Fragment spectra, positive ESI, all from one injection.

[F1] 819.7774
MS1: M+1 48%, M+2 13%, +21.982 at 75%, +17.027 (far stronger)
Dominant at m/z 57.070 [C4H9+], 71.086 [C5H11+], 83.085 [C6H11+], 85.101 [C6H13+], 97.101 [C7H13+].
Major at m/z 57.034 [C3H5O+], 69.070 [C5H9+], 81.070 [C6H9+], 95.085 [C7H11+], 111.117 [C8H15+].
Interpretation: Likely formula C53H102O5 ([M+H]+, ion C53H103O5+). Eluted at 25.1 min. CE 27.5.

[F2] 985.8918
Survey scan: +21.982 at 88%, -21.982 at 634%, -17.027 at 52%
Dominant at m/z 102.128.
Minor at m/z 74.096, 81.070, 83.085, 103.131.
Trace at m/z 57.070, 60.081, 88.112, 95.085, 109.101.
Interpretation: Low-mass fragments fit 102.128 C6H16N+, 74.096 C4H12N+. Eluted at 25.0 min. CE 27.5.

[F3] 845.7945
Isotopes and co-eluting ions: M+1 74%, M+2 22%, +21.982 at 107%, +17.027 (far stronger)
Dominant at m/z 57.070 [C4H9+], 69.070 [C5H9+], 71.086 [C5H11+], 83.085 [C6H11+], 85.101 [C6H13+], 97.101 [C7H13+], 111.117 [C8H15+].
Major at m/z 57.034 [C3H5O+], 81.070 [C6H9+], 95.085 [C7H11+].
Interpretation: Best ion formula, uncertain: C55H105O5+. Eluted at 25.1 min. CE 27.5.

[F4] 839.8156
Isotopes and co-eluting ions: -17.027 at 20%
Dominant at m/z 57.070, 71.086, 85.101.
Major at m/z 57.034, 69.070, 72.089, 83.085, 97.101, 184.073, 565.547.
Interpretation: Low-mass fragments fit 97.101 C7H13+, 85.101 C6H13+, 83.085 C6H11+, 71.086 C5H11+, 69.070 C5H9+, 57.070 C4H9+, 57.034 C3H5O+. Eluted at 25.2 min. CE 27.5.

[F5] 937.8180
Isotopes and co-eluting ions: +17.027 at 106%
Dominant at m/z 57.070 [C4H9+], 71.086 [C5H11+], 85.101 [C6H13+], 95.085 [C7H11+], 102.128, 937.819 [precursor].
Major at m/z 81.070 [C6H9+], 83.085 [C6H11+], 97.101 [C7H13+], 109.101 [C8H13+].
Interpretation: Best ion formula, uncertain: C61H109O6+. Eluted at 25.2 min. CE 27.5.

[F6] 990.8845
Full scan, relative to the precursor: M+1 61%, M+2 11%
Dominant at m/z 102.128.
Major at m/z 57.070 [C4H9+], 71.086 [C5H11+].
Minor at m/z 57.034 [C3H5O+], 69.070 [C5H9+], 83.085 [C6H11+], 85.101 [C6H13+], 88.112, 97.101 [C7H13+], 103.131.
Interpretation: Best ion formula, uncertain: C65H116NO5+. Eluted at 25.1 min. CE 27.5.

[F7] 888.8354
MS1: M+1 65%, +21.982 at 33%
Dominant at m/z 57.070 [C4H9+], 69.070 [C5H9+], 71.086 [C5H11+], 83.085 [C6H11+], 97.101 [C7H13+], 111.117 [C8H15+], 589.555 [C39H73O3+].
Major at m/z 85.101 [C6H13+], 95.085 [C7H11+], 603.532 [C39H71O4+].
Interpretation: Best ion formula, uncertain: C57H110NO5+. Eluted at 25.1 min. CE 27.5.

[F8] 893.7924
Dominant at m/z 57.070 [C4H9+], 71.086 [C5H11+], 81.070 [C6H9+], 83.085 [C6H11+], 95.085 [C7H11+], 109.101 [C8H13+], 592.537, 593.549, 594.552, 606.553.
Interpretation: Best ion formula, uncertain: C57H106NaO5+. Likely class: Glycerolipids. This ion alone may not settle the call. The spectrum may be mixed. Eluted at 25.1 min. CE 27.5.

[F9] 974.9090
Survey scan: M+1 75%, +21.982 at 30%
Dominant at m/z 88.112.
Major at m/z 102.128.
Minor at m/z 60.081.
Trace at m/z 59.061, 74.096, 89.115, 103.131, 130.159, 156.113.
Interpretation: Low-mass fragments fit 102.128 C6H16N+, 88.112 C5H14N+, 60.081 C3H10N+. Eluted at 25.1 min. CE 27.5.

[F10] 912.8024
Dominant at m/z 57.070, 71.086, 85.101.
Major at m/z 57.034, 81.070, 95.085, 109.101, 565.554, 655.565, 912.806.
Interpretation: Low-mass fragments fit 109.101 C8H13+, 95.085 C7H11+, 85.101 C6H13+, 81.070 C6H9+, 71.086 C5H11+, 57.070 C4H9+, 57.034 C3H5O+. The spectrum may be mixed. Eluted at 25.2 min. CE 27.5.

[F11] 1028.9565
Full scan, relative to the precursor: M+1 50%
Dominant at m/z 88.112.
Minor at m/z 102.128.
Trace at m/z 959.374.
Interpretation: Best ion formula, uncertain: C66H126NO6+. Eluted at 25.2 min. CE 27.5.

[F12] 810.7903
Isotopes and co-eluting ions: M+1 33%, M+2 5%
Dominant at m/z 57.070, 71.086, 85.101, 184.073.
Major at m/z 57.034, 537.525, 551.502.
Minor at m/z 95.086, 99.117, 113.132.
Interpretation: Low-mass fragments fit 113.132 C8H17+, 99.117 C7H15+, 95.086 C7H11+, 85.101 C6H13+, 71.086 C5H11+, 57.070 C4H9+, 57.034 C3H5O+. Eluted at 25.2 min. CE 27.5.

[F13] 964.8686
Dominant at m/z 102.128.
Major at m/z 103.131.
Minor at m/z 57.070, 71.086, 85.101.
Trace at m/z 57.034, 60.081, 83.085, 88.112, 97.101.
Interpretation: Low-mass fragments fit 102.128 C6H16N+, 85.101 C6H13+, 71.086 C5H11+, 57.070 C4H9+. The spectrum may be mixed. Eluted at 25.0 min. CE 27.5.

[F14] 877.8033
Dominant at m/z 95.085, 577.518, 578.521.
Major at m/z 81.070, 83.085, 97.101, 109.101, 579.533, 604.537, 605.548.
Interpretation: Best ion formula, uncertain: C55H106NO6+. Eluted at 25.0 min. CE 27.5.

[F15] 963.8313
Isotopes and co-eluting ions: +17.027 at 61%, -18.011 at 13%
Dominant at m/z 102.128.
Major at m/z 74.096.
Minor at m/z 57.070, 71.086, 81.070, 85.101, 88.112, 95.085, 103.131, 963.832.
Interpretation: Ion formula C61H112NaO6+; adduct and structure open. This ion alone may not settle the call. Much of the strong signal is not assigned to this ion. Eluted at 25.2 min. CE 27.5.

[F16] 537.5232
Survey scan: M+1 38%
Dominant at m/z 57.070 [C4H9+], 71.086 [C5H11+], 85.101 [C6H13+].
Major at m/z 57.034 [C3H5O+].
Minor at m/z 95.086 [C7H11+], 99.117 [C7H15+], 113.132 [C8H17+], 282.278, 537.526 [precursor].
Trace at m/z 281.296.
Interpretation: Best ion formula, uncertain: C35H69O3+. Eluted at 25.1 min. CE 27.5.

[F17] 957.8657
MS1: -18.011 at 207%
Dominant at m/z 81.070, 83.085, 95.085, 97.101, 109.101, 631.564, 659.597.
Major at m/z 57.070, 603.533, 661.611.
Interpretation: Ion formula C61H114NO6+; adduct and structure open. Likely class: Glycerolipids. The selected precursor is its M+1 isotope peak. Eluted at 25.2 min. CE 27.5.

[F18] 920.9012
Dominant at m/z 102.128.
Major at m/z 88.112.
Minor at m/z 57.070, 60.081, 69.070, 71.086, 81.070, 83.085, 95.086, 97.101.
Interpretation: Low-mass fragments fit 102.128 C6H16N+, 97.101 C7H13+, 95.086 C7H11+, 88.112 C5H14N+, 83.085 C6H11+, 81.070 C6H9+, 71.086 C5H11+, 60.081 C3H10N+, 57.070 C4H9+. The spectrum may be mixed. Eluted at 25.2 min. CE 27.5.

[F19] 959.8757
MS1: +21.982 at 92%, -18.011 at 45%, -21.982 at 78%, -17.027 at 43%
Dominant at m/z 102.128 [C6H16N+].
Major at m/z 74.096 [C4H12N+].
Minor at m/z 57.070 [C4H9+], 71.086 [C5H11+], 81.070 [C6H9+], 88.112 [C5H14N+], 95.085 [C7H11+], 97.101 [C7H13+], 103.131, 109.101 [C8H13+].
Interpretation: Best ion formula, uncertain: C60H115N2O6+. This ion alone may not settle the call. Eluted at 25.0 min. CE 27.5.

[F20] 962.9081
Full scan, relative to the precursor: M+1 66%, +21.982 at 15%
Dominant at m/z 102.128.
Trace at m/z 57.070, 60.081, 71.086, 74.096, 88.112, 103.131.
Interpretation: Best ion formula, uncertain: C61H120NO6+. Eluted at 25.0 min. CE 27.5.

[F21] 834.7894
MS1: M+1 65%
Dominant at m/z 577.518 [C37H69O4+].
Major at m/z 57.070 [C4H9+], 71.086 [C5H11+], 81.070 [C6H9+], 83.085 [C6H11+], 85.101 [C6H13+], 95.085 [C7H11+], 109.101 [C8H13+], 184.073, 240.268 [C16H34N+].
Interpretation: Likely formula C53H100O5 ([M+NH4]+, ion C53H104NO5+). Likely class: Glycerolipids. Eluted at 25.1 min. CE 27.5.

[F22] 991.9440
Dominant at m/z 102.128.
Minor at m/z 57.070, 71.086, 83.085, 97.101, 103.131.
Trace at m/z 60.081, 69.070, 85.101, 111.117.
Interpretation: Best ion formula, uncertain: C63H124NO6+. The selected precursor is its M+1 isotope peak. The spectrum may be mixed. Eluted at 25.2 min. CE 27.5.

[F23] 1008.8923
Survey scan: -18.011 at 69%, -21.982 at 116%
Dominant at m/z 67.054 [C5H7+], 81.070 [C6H9+], 88.112, 95.085 [C7H11+], 109.101 [C8H13+].
Major at m/z 57.070 [C4H9+], 69.070 [C5H9+], 71.086 [C5H11+], 83.085 [C6H11+], 102.128.
Interpretation: Best ion formula, uncertain: C65H118NO6+. Eluted at 25.1 min. CE 27.5.

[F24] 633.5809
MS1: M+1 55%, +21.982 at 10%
Dominant at m/z 57.070 [C4H9+], 69.070 [C5H9+], 71.086 [C5H11+], 81.070 [C6H9+], 83.086 [C6H11+], 95.085 [C7H11+], 97.101 [C7H13+], 102.128, 109.101 [C8H13+], 633.580 [precursor].
Interpretation: Ion formula C41H77O4+; adduct and structure open. Likely class: Glycerolipids. Eluted at 25.2 min. CE 27.5.

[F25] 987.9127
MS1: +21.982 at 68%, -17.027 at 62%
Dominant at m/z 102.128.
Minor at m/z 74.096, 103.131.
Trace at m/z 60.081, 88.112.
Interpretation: Best ion formula, uncertain: C63H120NO6+. Likely class: Glycerolipids. The selected precursor is its M+1 isotope peak. Eluted at 25.0 min. CE 27.5.

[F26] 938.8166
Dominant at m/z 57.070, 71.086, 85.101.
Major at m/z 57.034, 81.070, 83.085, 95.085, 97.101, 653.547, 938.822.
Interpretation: Low-mass fragments fit 97.101 C7H13+, 95.085 C7H11+, 85.101 C6H13+, 83.085 C6H11+, 81.070 C6H9+, 71.086 C5H11+, 57.070 C4H9+, 57.034 C3H5O+. The spectrum may be mixed. Eluted at 25.2 min. CE 27.5.

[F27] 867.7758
Dominant at m/z 57.070 [C4H9+], 71.086 [C5H11+], 85.101 [C6H13+], 95.085 [C7H11+], 566.521, 593.550 [C38H73O4+], 594.553, 867.774 [precursor].
Major at m/z 83.085 [C6H11+], 565.518.
Interpretation: Best ion formula, uncertain: C55H104NaO5+. Likely class: Glycerolipids. This ion alone may not settle the call. The spectrum may be mixed. Eluted at 25.1 min. CE 27.5.

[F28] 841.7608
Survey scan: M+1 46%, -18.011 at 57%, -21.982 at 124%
Dominant at m/z 841.760 [precursor].
Minor at m/z 57.070 [C4H9+], 71.086 [C5H11+], 85.101 [C6H13+], 97.101 [C7H13+].
Trace at m/z 57.034 [C3H5O+], 69.070 [C5H9+], 83.085 [C6H11+], 563.537 [C35H72NaO3+], 585.525.
Interpretation: Best ion formula, uncertain: C53H102NaO5+. Eluted at 25.2 min. CE 27.5.

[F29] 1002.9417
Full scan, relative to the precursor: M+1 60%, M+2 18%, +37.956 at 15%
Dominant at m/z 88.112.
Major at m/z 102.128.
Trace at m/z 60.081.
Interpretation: Best ion formula, uncertain: C64H124NO6+. Eluted at 25.2 min. CE 27.5.

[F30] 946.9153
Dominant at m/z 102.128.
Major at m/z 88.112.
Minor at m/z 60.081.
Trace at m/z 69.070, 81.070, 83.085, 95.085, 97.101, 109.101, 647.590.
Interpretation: Best ion formula, uncertain: C61H120NO5+. The call may need more than this one scan. The spectrum may be mixed. Eluted at 25.1 min. CE 27.5.

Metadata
MS platform: Thermo Q Exactive Orbitrap
Sample metadata: run type: pooled QC; method: positive mode; treatment: High Fat Diet; material: Heart; genotype: CHCHD10 S55L Het
Dataset: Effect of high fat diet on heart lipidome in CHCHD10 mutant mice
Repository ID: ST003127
